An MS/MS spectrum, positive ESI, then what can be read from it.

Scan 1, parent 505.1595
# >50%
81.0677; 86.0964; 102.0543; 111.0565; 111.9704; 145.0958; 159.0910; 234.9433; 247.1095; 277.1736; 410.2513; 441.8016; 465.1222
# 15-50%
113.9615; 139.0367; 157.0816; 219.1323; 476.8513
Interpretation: Fragments with one fitting formula: 159.0910 C10H11N2+, 145.0958 C6H13N2O2+, 102.0543 C4H8NO2+, 86.0964 C5H12N+. No formula scored well. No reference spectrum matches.

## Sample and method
Organism: Homo sapiens
MS platform: 6545 Q-TOF LC/MS
Project: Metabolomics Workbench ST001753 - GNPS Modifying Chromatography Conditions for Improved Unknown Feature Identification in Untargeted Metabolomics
Tags: GNPS
